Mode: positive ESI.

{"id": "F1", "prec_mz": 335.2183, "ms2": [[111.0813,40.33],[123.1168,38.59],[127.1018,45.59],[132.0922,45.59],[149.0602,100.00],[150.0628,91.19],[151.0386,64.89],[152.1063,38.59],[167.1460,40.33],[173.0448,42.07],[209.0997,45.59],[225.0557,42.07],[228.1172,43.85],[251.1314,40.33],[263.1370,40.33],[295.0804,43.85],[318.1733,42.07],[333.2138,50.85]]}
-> Best ion formula, uncertain: C20H31O4+. A better scan would help confirm this. RT 224 s.

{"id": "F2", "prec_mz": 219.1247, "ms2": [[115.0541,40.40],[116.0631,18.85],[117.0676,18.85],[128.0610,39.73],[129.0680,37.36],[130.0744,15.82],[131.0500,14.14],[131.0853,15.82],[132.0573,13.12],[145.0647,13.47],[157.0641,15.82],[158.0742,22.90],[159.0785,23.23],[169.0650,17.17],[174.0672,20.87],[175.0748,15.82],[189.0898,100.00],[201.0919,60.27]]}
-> Best ion formula, uncertain: C10H19O5+. A better scan would help confirm this. RT 161 s.

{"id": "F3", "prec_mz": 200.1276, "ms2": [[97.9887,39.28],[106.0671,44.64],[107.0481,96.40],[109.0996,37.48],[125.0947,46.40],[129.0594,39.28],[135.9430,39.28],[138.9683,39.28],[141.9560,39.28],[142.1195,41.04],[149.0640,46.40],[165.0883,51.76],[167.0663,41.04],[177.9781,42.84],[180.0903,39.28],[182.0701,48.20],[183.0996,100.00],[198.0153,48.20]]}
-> Best ion formula, uncertain: C10H18NO3+. RT 88 s.

{"id": "F4", "prec_mz": 345.2067, "ms2": [[105.0337,34.50,"C7H5O+"],[122.0345,21.78],[133.0622,12.14,"C9H9O+"],[137.0594,71.48,"C8H9O2+"],[145.0683,6.36],[151.0830,7.51],[163.0751,100.00,"C10H11O2+"],[164.0769,17.53],[181.0497,27.93,"C9H9O4+"],[183.0558,7.71],[185.1139,6.55],[203.1077,6.93,"C13H15O2+"],[207.1034,6.16],[295.1329,7.13],[307.1942,7.51],[311.1924,6.93],[325.0923,9.44],[327.1630,6.16]]}
-> Likely formula C21H28O4 ([M+H]+, ion C21H29O4+). Confidence 0.75. RT 192 s.

{"id": "F5", "prec_mz": 343.1382, "ms2": [[105.0333,68.26,"C7H5O+"],[106.0365,6.54],[121.0367,6.54],[123.0434,8.72,"C7H7O2+"],[163.0757,100.00,"C10H11O2+"],[164.0788,22.28],[171.1007,5.57,"C9H15O3+"],[172.0968,5.81],[177.0575,5.57],[181.0504,16.22,"C9H9O4+"],[193.0487,16.71,"C10H9O4+"],[199.0632,7.51],[283.0610,7.02],[309.0746,5.81],[309.2004,5.81],[325.0952,11.38],[327.0922,15.98],[341.2079,6.05]]}
-> Best ion formula, uncertain: C16H23O8+. Confidence 0.54. RT 123 s.

{"id": "F6", "prec_mz": 315.1566, "ms2": [[105.0325,37.28,"C7H5O+"],[130.0663,5.77],[135.0887,6.04],[149.0593,100.00,"C9H9O2+"],[150.0619,13.12],[151.0586,6.04],[163.1526,5.77],[171.1252,5.77],[186.0376,6.30],[201.0540,6.56,"C12H9O3+"],[208.9990,6.30],[227.9611,6.30],[238.0667,6.56],[264.9979,6.82],[269.0655,6.30],[284.1187,6.56],[294.1488,7.61],[295.1282,6.04]]}
-> [M+H]+ of C19H22O4; a weak lead is Platyphyllonol, O=C(CCc1ccc(O)cc1)CC(O)CCc1ccc(O)cc1 or something close to it. A better scan would help confirm this. Confidence 0.70. RT 252 s.
Ranked candidates for C19H22O4 [M+H]+: 0.30 Platyphyllonol, O=C(CCc1ccc(O)cc1)CC(O)CCc1ccc(O)cc1 | 0.70 not listed

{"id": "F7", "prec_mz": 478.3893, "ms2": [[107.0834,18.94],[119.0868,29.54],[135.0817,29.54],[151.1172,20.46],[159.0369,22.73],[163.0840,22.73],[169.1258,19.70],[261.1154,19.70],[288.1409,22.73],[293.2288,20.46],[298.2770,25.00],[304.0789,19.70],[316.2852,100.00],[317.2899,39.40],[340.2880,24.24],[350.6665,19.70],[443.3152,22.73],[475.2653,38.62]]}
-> Best ion formula, uncertain: C29H52NO4+. RT 278 s.

{"id": "F8", "prec_mz": 327.1216, "ms2": [[119.0499,21.24,"C8H7O+"],[121.0261,21.57,"C7H5O2+"],[121.0640,8.17,"C8H9O+"],[123.0423,13.07,"C7H7O2+"],[147.0452,22.88],[161.0596,9.15,"C10H9O2+"],[163.0396,17.32,"C9H7O3+"],[169.0534,8.50],[175.0385,100.00,"C10H7O3+"],[176.0401,10.13],[197.0791,9.15,"C10H13O4+"],[205.0514,17.32],[237.1013,9.15],[257.1373,8.83],[285.2767,19.94],[325.1281,12.42],[325.1619,26.48],[325.1941,9.48]]}
-> Best ion formula, uncertain: C19H19O5+. Confidence 0.81. RT 156 s.

{"id": "F9", "prec_mz": 315.1918, "ms2": [[103.0548,6.55,"C8H7+"],[105.0326,39.11,"C7H5O+"],[105.0686,6.55,"C8H9+"],[107.0484,41.06,"C7H7O+"],[108.0511,6.90],[121.1022,4.78,"C9H13+"],[133.0633,19.64,"C9H9O+"],[134.0699,6.73],[149.0601,100.00,"C9H9O2+"],[150.0642,21.06],[177.0900,7.08,"C11H13O2+"],[185.0573,4.60,"C12H9O2+"],[191.1060,10.97,"C12H15O2+"],[194.0803,4.60],[253.1032,4.78],[281.1759,6.55],[287.1429,4.60],[297.1400,4.60]]}
-> Best ion formula, uncertain: C20H27O3+. A better scan would help confirm this. Confidence 0.72. RT 217 s.
Ranked candidates for C20H26O3 [M+H]+: 0.15 Estradiol acetate, CC(=O)Oc1ccc2c(c1)CCC1C2CCC2(C)C(O)CCC12 | 0.85 not listed

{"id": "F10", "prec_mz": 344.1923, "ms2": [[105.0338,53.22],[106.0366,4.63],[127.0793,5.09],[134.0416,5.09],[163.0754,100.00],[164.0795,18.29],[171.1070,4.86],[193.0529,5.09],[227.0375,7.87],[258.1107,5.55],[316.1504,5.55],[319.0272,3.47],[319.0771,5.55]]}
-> Best ion formula, uncertain: C21H27O4+. What was isolated is the M+1 isotope of that ion. Confidence 0.63. RT 75 s.

{"id": "F11", "prec_mz": 343.1386, "ms2": [[99.0416,3.51],[105.0334,15.04,"C7H5O+"],[106.0357,2.80],[125.0258,3.31],[127.0360,2.74],[140.0469,5.86],[153.0543,3.76],[155.0707,4.08,"C8H11O3+"],[163.0753,43.41,"C10H11O2+"],[164.0797,4.40],[181.0493,100.00],[182.0554,13.51],[199.0607,10.71,"C10H7N4O+"],[225.1084,2.80],[283.1638,2.87],[325.0910,18.99],[326.0959,3.95],[341.1922,5.80]]}
-> Best ion formula, uncertain: C17H19N4O4+. A better scan would help confirm this. Confidence 0.73. RT 169 s.

{"id": "F12", "prec_mz": 361.1664, "ms2": [[91.0565,7.51],[105.0323,45.07,"C7H5O+"],[107.0481,6.48,"C7H7O+"],[132.0222,7.25],[157.0598,6.74],[163.0755,100.00,"C10H11O2+"],[164.0801,26.17],[181.0520,6.99],[219.1770,8.55],[245.0438,6.48,"C13H9O5+"],[266.1092,6.74],[276.1790,6.99],[309.2177,8.03],[325.2027,8.55],[326.9417,6.99],[329.1039,43.26],[333.1318,8.29,"C18H21O6+"],[359.1753,10.36]]}
-> Best ion formula, uncertain: C20H25O6+. Confidence 0.54. RT 224 s.

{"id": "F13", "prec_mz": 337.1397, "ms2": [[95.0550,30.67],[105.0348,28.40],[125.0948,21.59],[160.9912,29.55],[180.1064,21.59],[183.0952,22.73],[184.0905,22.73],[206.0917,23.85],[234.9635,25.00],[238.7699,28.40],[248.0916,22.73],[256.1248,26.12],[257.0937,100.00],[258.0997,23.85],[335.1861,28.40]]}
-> Best ion formula, uncertain: C19H22NaO4+. Another ion of the same compound would help confirm this. RT 80 s.

{"id": "F14", "prec_mz": 331.2466, "ms2": [[95.0849,12.87,"C7H11+"],[99.0444,8.25,"C5H7O2+"],[105.0337,49.51,"C7H5O+"],[139.0478,9.24],[143.0999,8.25],[149.0585,100.00,"C9H9O2+"],[150.0635,17.49],[171.1000,46.88,"C9H15O3+"],[189.1111,40.26,"C9H17O4+"],[243.0806,9.57],[243.1085,8.91],[267.1965,8.25,"C16H27O3+"],[279.1928,36.30,"C17H27O3+"],[280.2015,8.25],[295.1913,10.23],[298.2678,13.20],[300.1047,8.58],[316.2803,16.50]]}
-> [M+H]+ of C18H34O5; best candidate, uncertain: 9-(9-hydroxynonoxy)-9-oxononanoic acid, O=C(O)CCCCCCCC(=O)OCCCCCCCCCO. A better scan would help confirm this. Confidence 0.55. RT 281 s.
Ranked candidates for C18H34O5 [M+H]+: 0.55 9-(9-hydroxynonoxy)-9-oxononanoic acid, O=C(O)CCCCCCCC(=O)OCCCCCCCCCO | 0.45 not listed

{"id": "F15", "prec_mz": 345.1321, "ms2": [[105.0330,34.11,"C7H5O+"],[123.0452,9.92,"C7H7O2+"],[124.9902,7.64],[137.0586,7.38,"C8H9O2+"],[138.0277,6.36],[163.0394,6.62,"C9H7O3+"],[163.0757,100.00,"C10H11O2+"],[164.0793,16.80],[165.0884,11.45,"C10H13O2+"],[181.0460,10.43],[183.0662,16.03,"C9H11O4+"],[185.0844,6.36],[193.0498,29.52,"C10H9O4+"],[199.0280,10.43],[221.0519,6.62],[299.0959,11.19],[327.0904,16.80],[328.0805,9.16]]}
-> Best ion formula, uncertain: C19H21O6+. Confidence 0.64. RT 125 s.

{"id": "F16", "prec_mz": 331.1888, "ms2": [[105.0335,36.13,"C7H5O+"],[109.0664,6.98],[122.0317,8.01],[137.0563,9.45],[149.0594,100.00,"C9H9O2+"],[150.0612,12.52],[151.0761,15.60,"C9H11O2+"],[163.0769,8.22],[191.0866,7.18],[223.0747,7.80],[253.0879,12.73],[255.1031,15.20],[285.1082,8.42],[287.1263,43.73,"C17H19O4+"],[288.1235,7.39],[301.1518,10.47],[302.1406,8.83],[313.1439,13.96]]}
-> Best ion formula, uncertain: C20H27O4+. A better scan would help confirm this. Confidence 0.66. RT 169 s.

{"id": "F17", "prec_mz": 315.1604, "ms2": [[102.0548,3.09],[105.0328,27.76,"C7H5O+"],[109.0643,3.93],[130.0551,3.51],[135.0772,3.51],[149.0598,100.00,"C9H9O2+"],[150.0620,23.84],[163.0308,3.09],[183.0996,4.77,"C10H15O3+"],[199.0911,2.80],[210.0150,2.80],[218.1246,2.80],[239.1663,3.09],[245.0377,3.09],[253.0444,4.07],[258.0757,3.65],[262.0256,3.09],[292.9056,3.09]]}
-> Best ion formula, uncertain: C19H23O4+. A better scan would help confirm this. Confidence 0.66. RT 91 s.
Ranked candidates for C19H22O4 [M+H]+: 0.09 2-(4-butoxyphenoxy)ethyl benzoate, CCCCOc1ccc(OCCOC(=O)c2ccccc2)cc1 | 0.03 2-[1-(4-ethylphenoxy)ethoxy]ethyl benzoate, CCc1ccc(OC(C)OCCOC(=O)c2ccccc2)cc1 | 0.03 2-[2-(1-phenylethoxy)ethoxy]ethyl benzoate, CC(OCCOCCOC(=O)c1ccccc1)c1ccccc1 | 0.85 not listed

{"id": "F18", "prec_mz": 361.2016, "ms2": [[105.0330,28.12,"C7H5O+"],[106.0389,11.93],[127.0771,9.38],[151.0366,13.07,"C8H7O3+"],[163.0746,100.00,"C10H11O2+"],[164.0767,10.51],[167.0690,16.20,"C9H11O3+"],[178.0841,9.94],[181.0848,17.90,"C10H13O3+"],[187.0757,13.64,"C12H11O2+"],[189.0908,23.86,"C12H13O2+"],[205.0866,8.81,"C12H13O3+"],[285.1065,14.21],[311.1259,8.24],[315.1209,8.24],[317.1378,24.15,"C18H21O5+"],[331.0888,8.52],[331.1669,12.50]]}
-> Best ion formula, uncertain: C21H29O5+. Confidence 0.79. RT 171 s.

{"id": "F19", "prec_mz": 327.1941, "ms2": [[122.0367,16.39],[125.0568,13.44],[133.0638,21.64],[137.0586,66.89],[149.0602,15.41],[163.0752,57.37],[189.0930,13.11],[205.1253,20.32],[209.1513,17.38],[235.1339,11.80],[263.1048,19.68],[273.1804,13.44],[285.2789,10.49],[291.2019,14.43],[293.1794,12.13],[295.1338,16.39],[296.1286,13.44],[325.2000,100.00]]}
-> Best ion formula, uncertain: C21H27O3+. Another ion of the same compound would help confirm this. RT 192 s.

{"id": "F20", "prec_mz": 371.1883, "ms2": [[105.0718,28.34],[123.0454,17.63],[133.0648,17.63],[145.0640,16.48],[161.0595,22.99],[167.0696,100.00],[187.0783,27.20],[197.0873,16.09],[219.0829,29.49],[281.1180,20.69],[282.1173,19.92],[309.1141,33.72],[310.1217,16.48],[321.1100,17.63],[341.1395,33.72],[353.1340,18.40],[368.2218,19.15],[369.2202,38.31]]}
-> Best ion formula, uncertain: C22H27O5+. Some main peaks are unassigned, so the spectrum may be mixed. RT 199 s.

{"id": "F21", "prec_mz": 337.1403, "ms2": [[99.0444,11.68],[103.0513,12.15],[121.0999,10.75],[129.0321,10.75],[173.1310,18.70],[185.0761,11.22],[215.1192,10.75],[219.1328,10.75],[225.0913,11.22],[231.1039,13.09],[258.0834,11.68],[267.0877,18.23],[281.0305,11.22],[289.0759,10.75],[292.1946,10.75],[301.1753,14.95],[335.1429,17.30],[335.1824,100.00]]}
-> Best ion formula, uncertain: C19H22NaO4+. Another ion of the same compound would help confirm this. RT 190 s.

{"id": "F22", "prec_mz": 315.1570, "ms2": [[105.0320,45.09,"C7H5O+"],[107.0485,7.97,"C7H7O+"],[147.0847,5.92],[149.0604,100.00,"C9H9O2+"],[150.0639,10.02],[153.0958,5.92],[156.1142,5.47],[163.1472,6.38,"C12H19+"],[165.0650,5.92],[169.0442,8.43],[195.0966,5.69],[211.0762,5.92,"C14H11O2+"],[211.1282,5.92],[217.1299,5.47],[241.1469,5.92],[263.0817,6.38],[281.1723,8.20],[283.0955,8.65]]}
-> Likely Platyphyllonol, O=C(CCc1ccc(O)cc1)CC(O)CCc1ccc(O)cc1 or a close isomer (C19H22O4, [M+H]+). A better scan would help confirm this. Confidence 0.74. RT 188 s.
Ranked candidates for C19H22O4 [M+H]+: 0.30 Platyphyllonol, O=C(CCc1ccc(O)cc1)CC(O)CCc1ccc(O)cc1 | 0.70 not listed

{"id": "F23", "prec_mz": 343.1392, "ms2": [[105.0335,78.32,"C7H5O+"],[106.0373,10.46],[107.0480,9.95,"C7H7O+"],[131.0466,10.46,"C9H7O+"],[132.9744,17.35,"C3HO6+"],[149.0603,23.73,"C9H9O2+"],[150.9848,20.41,"C3H3O7+"],[163.0748,100.00,"C10H11O2+"],[164.0779,24.49],[175.1091,9.19,"C12H15O+"],[181.0496,87.26,"C9H9O4+"],[199.0583,12.24,"C9H11O5+"],[207.0977,11.99],[265.0162,35.72],[281.0264,9.19],[283.0258,25.00],[285.0278,14.54],[325.0909,39.55]]}
-> Best ion formula, uncertain: C16H23O8+. Confidence 0.59. RT 193 s.

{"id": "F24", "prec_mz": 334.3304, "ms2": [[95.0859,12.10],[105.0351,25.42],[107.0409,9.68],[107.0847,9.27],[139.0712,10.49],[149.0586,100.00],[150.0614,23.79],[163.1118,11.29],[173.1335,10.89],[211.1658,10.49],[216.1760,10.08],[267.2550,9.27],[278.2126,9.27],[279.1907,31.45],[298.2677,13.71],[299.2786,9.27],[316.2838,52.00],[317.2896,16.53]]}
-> Best ion formula, uncertain: C19H44NO3+. Another ion of the same compound would help confirm this. RT 282 s.

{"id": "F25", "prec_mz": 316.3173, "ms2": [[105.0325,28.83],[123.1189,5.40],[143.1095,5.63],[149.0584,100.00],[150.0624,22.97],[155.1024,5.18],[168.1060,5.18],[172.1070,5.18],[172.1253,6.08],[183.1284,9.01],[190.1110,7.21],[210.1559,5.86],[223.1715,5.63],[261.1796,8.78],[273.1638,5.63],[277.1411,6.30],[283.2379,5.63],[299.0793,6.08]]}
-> Best ion formula, uncertain: C19H42NO2+. A better scan would help confirm this. RT 280 s.

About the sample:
Source: Homo sapiens
Mass spectrometer: maXis
Material: skin swab
Dataset: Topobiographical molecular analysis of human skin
